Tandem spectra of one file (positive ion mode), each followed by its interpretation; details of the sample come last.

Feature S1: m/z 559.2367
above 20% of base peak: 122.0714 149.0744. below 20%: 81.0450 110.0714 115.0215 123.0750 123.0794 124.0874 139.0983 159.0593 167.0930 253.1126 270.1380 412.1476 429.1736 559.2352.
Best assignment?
Likely formula C23H38N6O6S2 ([M+H]+, ion C23H39N6O6S2+). (p = 0.79). It comes off at 2.2 min.
Peak formulas, by exact mass: m/z 81.0450 C4H5N2+ | m/z 110.0714 C5H8N3+ | m/z 115.0215 C5H7OS+ | m/z 122.0714 C6H8N3+ | m/z 124.0874 C6H10N3+ | m/z 139.0983 C6H11N4+ | m/z 149.0744 C5H13N2OS+ | m/z 167.0930 C7H11N4O+ | m/z 429.1736 C17H29N6O3S2+ | m/z 559.2352 precursor
Candidates for C23H38N6O6S2 [M+H]+, with the chance of each: CC(=C(CCO)SSCCNC(=O)CCNC(=O)C(O)C(C)(C)CO)N(C=O)Cc1cnc(C)nc1N (in silico): 10% | something else: 90%

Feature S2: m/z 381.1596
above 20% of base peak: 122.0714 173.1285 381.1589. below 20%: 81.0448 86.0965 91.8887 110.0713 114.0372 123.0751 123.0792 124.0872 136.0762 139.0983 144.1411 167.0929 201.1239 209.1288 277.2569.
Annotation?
Low-mass fragments fit 173.1285 C8H17N2O2+, 167.0929 C7H11N4O+, 139.0983 C6H11N4+, 136.0762 C8H10NO+, 124.0872 C6H10N3+, 122.0714 C6H8N3+, 110.0713 C5H8N3+, 86.0965 C5H12N+, 81.0448 C4H5N2+. It comes off at 2.3 min.

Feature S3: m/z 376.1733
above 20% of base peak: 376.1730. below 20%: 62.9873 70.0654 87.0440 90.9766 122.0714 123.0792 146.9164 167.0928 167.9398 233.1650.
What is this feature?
Composition C18H27NNaO6+; not identified further. Another ion of the same compound would help confirm this. It comes off at 2.3 min.

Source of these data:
Source: Homo sapiens
Mass spectrometer: Q Exactive
Study design: Stool metabolomics of people with schizophrenia in an aging study, measured by untargeted LC-MS in positive mode across two plates.
Method: positive mode, Q Exactive
Material: stool
Clinical group: schizophrenia
Title: Schizophrenia and aging study
